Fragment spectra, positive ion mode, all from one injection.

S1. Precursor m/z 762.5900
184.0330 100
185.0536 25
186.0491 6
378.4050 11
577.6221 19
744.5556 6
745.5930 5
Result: Ion formula probably C42H85NO8P+. This scan alone may not settle the call. Eluted at 78.8 min.

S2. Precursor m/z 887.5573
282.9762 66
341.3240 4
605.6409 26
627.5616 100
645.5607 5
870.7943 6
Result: Likely formula C45H85O13P ([M+Na]+, ion C45H85NaO13P+). Class: Glycerophospholipids. This scan alone may not settle the call. (p = 0.91). Eluted at 78.9 min.

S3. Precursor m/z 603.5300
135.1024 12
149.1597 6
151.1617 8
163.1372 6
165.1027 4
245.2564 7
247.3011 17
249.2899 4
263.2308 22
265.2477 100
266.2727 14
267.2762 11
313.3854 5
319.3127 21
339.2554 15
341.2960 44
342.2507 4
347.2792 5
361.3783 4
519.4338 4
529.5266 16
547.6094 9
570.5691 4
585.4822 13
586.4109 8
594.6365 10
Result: Losses from the precursor: C2H2O3 to 529.5266. Ion formula C39H71O4+; adduct and structure open. This scan alone may not settle the call. Some main peaks are unassigned, so the spectrum may be mixed. Eluted at 78.9 min.

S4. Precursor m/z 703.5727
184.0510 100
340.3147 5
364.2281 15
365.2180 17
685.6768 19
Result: Formula candidates: C39H80N2O6P+ 0.33. Eluted at 79.0 min.

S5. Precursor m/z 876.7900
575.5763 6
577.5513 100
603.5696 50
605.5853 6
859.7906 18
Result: Ion formula probably C55H106NO6+. Eluted at 79.0 min.

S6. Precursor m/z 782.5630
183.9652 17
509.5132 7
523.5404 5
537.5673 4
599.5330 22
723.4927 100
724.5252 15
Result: Losses from the precursor: C3H9N to 723.4927. Main product ions: 723.4927 C39H73NaO8P+, 183.9652 C2H3NO7P+. Tentatively the lipid PC O-34:2;O (C42H82NO8P, [M+Na]+). (p = 0.53). Eluted at 79.0 min.

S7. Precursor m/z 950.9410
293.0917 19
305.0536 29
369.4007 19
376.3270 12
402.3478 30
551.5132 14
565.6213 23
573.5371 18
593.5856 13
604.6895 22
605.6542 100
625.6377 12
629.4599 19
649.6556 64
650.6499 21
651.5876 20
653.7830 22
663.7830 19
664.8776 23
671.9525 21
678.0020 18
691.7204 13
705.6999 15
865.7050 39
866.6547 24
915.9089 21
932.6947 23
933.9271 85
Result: Losses from the precursor: H2O + NH3 to 915.9089. Ion formula probably C61H124NO5+. This scan alone may not settle the call. Eluted at 79.1 min.

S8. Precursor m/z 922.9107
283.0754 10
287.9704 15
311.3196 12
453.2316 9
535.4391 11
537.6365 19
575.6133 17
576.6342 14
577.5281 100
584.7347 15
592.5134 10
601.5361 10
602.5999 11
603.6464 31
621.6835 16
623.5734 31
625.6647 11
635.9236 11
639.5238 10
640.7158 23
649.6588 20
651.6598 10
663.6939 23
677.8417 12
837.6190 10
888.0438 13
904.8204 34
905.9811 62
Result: Fragments: 663.6939 C45H91O2+, 621.6835 C43H89O+, 603.6464 C42H83O+, 575.6133 C40H79O+. Ion formula probably C59H120NO5+. Eluted at 79.1 min.

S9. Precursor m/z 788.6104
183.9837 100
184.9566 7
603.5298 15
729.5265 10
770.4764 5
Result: Ion formula probably C44H87NO8P+. This scan alone may not settle the call. Some main peaks are unassigned, so the spectrum may be mixed. Eluted at 79.4 min.

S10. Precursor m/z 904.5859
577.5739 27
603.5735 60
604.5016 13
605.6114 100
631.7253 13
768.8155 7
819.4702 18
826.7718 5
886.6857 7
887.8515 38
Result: Fragment formulas: 604.5016 C34H71NO5P+, 603.5735 C40H75O3+, 577.5739 C42H73+. Tentatively the lipid PI 38:4 (C47H83O13P, [M+NH4]+). (p = 0.57). Eluted at 79.4 min.

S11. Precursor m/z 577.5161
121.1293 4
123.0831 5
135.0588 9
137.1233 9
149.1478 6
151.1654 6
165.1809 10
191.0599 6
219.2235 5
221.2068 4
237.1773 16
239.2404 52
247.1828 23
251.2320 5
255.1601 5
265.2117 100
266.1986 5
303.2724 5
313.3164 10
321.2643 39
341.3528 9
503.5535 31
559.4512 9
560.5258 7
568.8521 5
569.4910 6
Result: Ion formula probably C37H69O4+. This scan alone may not settle the call. Eluted at 79.6 min.

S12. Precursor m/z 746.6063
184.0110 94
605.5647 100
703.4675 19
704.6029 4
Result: Formula candidates: C42H85NO7P+ 0.25. Eluted at 79.7 min.

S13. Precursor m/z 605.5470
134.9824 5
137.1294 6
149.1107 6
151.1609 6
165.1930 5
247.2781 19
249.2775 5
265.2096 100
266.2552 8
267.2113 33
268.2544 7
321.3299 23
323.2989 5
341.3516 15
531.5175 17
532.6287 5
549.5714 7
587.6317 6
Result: Ion formula C39H73O4+; adduct and structure open. This scan alone may not settle the call. Eluted at 79.8 min.

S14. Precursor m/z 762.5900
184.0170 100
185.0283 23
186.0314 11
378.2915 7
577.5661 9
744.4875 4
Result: Ion formula probably C42H85NO8P+. This scan alone may not settle the call. (p = 0.55). Eluted at 79.9 min.

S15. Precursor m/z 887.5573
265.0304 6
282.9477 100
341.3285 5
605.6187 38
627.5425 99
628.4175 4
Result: Tentatively the lipid PI 38:4 (C47H83O13P, [M+H]+). This scan alone may not settle the call. (p = 0.68). Eluted at 80.0 min.

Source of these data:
Sample origin: Homo sapiens
MS platform: LTQ Orbitrap Velos
Preparation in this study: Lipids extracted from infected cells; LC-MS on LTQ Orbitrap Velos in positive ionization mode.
Material: cells
Strain: 2B4
Treatment: mock infection
Dose: MOI 5
Method: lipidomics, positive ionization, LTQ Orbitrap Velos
Time: 12 h post-infection
Dataset: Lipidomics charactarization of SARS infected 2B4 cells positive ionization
